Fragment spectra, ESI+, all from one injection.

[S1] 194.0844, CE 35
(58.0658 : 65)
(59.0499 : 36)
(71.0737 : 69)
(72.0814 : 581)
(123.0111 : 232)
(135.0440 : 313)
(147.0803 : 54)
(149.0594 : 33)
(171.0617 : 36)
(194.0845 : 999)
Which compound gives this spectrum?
Tentative composition C7H16NO3S+. Elutes at 15.6 min.
Fragment ions: 58.0658 C3H8N+ (loss of C4H8O3S); 59.0499 C3H7O+ (loss of C4H9NO2S); 72.0814 C4H10N+ (loss of C3H6O3S); 123.0111 C3H7O3S+ (loss of C4H9N); 194.0845 precursor

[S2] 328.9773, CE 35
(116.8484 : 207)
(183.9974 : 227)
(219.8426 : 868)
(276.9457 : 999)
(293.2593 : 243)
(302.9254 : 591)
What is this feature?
Likely inorganic or metal-containing ion. Elutes at 15.7 min.

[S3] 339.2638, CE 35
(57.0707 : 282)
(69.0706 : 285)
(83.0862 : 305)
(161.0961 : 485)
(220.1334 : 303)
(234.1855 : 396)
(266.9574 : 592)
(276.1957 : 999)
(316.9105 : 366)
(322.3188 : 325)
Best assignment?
Tentative composition C19H35N2O3+. Elutes at 15.5 min.
Fragment ions: 57.0707 C4H9+; 69.0706 C5H9+; 83.0862 C6H11+; 161.0961 C11H13O+ (loss of C8H22N2O2); 234.1855 C15H24NO+ (loss of C4H11NO2); 276.1957 C17H26NO2+ (loss of C2H9NO)

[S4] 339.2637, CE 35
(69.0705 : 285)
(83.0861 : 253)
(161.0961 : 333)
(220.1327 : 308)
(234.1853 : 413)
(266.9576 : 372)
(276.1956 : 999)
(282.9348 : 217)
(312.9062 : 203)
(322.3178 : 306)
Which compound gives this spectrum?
Tentative composition C19H35N2O3+. Elutes at 15.7 min.

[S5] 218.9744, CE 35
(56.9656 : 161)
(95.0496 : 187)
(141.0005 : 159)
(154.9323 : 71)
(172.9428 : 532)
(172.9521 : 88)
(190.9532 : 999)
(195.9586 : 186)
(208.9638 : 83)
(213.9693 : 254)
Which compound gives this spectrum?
Likely inorganic or metal-containing ion. Elutes at 15.3 min.

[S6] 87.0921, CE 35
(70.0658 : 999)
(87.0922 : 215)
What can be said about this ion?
Likely formula C4H10N2 ([M+H]+, ion C4H11N2+). Elutes at 15.3 min.
Fragment ions: 70.0658 C4H8N+ (loss of NH3); 87.0922 precursor

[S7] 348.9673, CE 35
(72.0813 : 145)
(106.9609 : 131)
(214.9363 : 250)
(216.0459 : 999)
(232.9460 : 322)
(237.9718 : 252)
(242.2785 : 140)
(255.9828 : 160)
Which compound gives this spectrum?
Likely inorganic or metal-containing ion. This scan alone may not settle the call. Elutes at 15.8 min.

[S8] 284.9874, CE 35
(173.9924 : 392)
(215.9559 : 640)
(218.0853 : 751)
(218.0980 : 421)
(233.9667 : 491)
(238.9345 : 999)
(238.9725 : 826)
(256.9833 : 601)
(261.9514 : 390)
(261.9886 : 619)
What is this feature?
Likely inorganic or metal-containing ion. Elutes at 15.3 min.

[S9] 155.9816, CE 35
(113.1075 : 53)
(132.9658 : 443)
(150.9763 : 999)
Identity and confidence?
Likely inorganic or metal-containing ion. Elutes at 15.4 min.

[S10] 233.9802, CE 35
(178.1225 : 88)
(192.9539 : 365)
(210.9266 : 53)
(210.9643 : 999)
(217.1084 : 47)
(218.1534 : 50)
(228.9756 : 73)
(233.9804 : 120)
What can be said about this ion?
Likely inorganic or metal-containing ion. Elutes at 15.8 min.

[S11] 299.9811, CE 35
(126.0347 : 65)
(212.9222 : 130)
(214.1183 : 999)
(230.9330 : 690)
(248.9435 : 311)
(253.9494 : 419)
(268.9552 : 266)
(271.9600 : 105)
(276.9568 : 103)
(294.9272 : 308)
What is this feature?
Likely inorganic or metal-containing ion. Elutes at 15.5 min.

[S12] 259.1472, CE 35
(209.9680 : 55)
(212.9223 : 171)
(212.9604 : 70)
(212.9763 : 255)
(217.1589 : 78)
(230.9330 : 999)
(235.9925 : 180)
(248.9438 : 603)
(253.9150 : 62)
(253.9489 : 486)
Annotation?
Likely inorganic or metal-containing ion. Elutes at 15.4 min.

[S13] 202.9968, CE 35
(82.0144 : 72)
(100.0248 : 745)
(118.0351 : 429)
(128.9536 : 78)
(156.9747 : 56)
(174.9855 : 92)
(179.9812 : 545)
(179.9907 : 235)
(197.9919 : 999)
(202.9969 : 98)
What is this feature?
Likely magnesium adduct ion: MgC4H7N2O4S+. Elutes at 15.6 min.

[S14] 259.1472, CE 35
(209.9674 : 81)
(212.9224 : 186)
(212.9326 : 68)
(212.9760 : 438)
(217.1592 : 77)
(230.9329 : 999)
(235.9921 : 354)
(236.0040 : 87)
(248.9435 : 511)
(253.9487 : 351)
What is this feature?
Likely inorganic or metal-containing ion. Elutes at 15.7 min.

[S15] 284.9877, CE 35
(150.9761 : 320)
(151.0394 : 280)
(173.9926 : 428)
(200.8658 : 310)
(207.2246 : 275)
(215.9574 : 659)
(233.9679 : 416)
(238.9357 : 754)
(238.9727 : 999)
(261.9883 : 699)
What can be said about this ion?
Likely inorganic or metal-containing ion. Elutes at 15.7 min.

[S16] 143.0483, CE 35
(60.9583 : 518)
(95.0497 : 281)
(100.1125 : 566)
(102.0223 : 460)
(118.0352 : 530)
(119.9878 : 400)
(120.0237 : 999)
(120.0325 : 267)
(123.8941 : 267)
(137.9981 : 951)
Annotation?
Small ions: 95.0497 C6H7O+. Elutes at 15.7 min.

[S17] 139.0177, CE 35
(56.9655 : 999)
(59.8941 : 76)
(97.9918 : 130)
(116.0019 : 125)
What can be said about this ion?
Likely calcium adduct ion: CaC4H7N2O+. This scan alone may not settle the call. Elutes at 15.3 min.

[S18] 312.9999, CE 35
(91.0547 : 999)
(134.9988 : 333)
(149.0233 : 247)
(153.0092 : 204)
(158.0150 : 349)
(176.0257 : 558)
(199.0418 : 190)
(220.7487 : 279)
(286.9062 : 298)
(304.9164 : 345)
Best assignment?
Small ions: 149.0233 C8H5O3+, 91.0547 C7H7+. Elutes at 15.8 min.

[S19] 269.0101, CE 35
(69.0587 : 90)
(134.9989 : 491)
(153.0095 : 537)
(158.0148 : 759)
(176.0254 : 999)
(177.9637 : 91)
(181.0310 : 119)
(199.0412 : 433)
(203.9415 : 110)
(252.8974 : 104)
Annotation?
Likely metal adduct ion. Elutes at 15.6 min.

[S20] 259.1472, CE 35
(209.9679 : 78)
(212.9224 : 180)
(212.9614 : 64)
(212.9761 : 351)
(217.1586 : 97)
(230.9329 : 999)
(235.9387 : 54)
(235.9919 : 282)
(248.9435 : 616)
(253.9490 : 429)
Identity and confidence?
Likely inorganic or metal-containing ion. Elutes at 15.6 min.

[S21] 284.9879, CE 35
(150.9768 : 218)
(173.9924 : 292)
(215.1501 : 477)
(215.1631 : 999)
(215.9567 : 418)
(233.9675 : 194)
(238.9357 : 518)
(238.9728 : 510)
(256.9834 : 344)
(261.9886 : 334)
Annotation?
Likely inorganic or metal-containing ion. Elutes at 15.5 min.

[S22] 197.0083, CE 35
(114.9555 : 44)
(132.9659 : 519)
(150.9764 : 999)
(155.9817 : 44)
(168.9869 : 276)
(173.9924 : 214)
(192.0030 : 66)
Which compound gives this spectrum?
Likely inorganic or metal-containing ion. Elutes at 15.5 min.

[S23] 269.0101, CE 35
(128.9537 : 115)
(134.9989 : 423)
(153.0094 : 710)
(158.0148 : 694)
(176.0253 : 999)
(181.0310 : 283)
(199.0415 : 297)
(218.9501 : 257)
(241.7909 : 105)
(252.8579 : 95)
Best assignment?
Likely metal adduct ion. Elutes at 15.4 min.

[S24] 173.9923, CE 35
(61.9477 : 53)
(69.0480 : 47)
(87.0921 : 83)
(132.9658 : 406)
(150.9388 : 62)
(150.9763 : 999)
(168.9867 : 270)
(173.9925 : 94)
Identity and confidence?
Likely inorganic or metal-containing ion. Elutes at 15.4 min.

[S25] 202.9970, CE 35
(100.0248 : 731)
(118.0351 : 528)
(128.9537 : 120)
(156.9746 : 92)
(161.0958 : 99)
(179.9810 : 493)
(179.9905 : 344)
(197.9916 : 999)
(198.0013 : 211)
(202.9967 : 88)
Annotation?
Unknown. Elutes at 15.8 min.

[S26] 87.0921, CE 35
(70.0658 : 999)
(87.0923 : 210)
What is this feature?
Likely formula C4H10N2 ([M+H]+, ion C4H11N2+). Elutes at 15.7 min.
Fragment ions: 70.0658 C4H8N+ (loss of NH3); 87.0923 precursor

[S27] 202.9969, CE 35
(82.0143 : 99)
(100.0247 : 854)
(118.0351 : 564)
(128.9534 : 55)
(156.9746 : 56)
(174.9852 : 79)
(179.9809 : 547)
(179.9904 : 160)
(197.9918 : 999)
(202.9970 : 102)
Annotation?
Likely magnesium adduct ion: MgC4H7N2O4S+. Elutes at 15.5 min.

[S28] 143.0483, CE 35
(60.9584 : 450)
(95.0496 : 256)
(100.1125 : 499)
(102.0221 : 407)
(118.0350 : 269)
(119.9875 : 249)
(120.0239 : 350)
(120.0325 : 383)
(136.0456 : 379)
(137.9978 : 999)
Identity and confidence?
Small ions: 95.0496 C6H7O+. Elutes at 15.5 min.

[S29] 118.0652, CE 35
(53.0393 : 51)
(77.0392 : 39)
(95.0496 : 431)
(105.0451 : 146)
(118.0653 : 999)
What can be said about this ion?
Tentative composition C8H8N+. Elutes at 15.8 min.

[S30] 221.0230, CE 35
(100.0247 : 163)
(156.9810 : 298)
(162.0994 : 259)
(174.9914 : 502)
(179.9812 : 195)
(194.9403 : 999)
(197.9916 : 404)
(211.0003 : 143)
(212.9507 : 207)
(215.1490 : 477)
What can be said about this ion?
Likely inorganic or metal-containing ion. This scan alone may not settle the call. The spectrum may be mixed. Elutes at 15.3 min.

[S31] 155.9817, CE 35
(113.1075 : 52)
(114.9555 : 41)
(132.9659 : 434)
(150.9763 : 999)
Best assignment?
Likely inorganic or metal-containing ion. Elutes at 15.6 min.

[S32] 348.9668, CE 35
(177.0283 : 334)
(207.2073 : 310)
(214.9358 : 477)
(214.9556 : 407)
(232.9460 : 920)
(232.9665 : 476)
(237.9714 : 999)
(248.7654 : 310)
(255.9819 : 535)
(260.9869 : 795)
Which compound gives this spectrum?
Likely inorganic or metal-containing ion. Elutes at 15.3 min.

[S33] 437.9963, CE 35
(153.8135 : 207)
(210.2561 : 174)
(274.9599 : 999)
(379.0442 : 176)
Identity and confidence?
Likely inorganic or metal-containing ion. Elutes at 15.6 min.

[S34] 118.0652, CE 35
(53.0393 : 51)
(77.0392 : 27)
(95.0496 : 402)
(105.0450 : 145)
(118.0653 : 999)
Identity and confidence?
Tentative composition C8H8N+. Elutes at 15.4 min.

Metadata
Acquired on: Q Exactive
Method: HILIC positive mode DDA
Setting: Puget Sound seawater, 8 m depth, summer
Treatment: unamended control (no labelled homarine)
Material: marine particulate matter on filter
Time: 0 hours
Latitude and longitude as deposited: 48.15 N, 123.01 W
Study: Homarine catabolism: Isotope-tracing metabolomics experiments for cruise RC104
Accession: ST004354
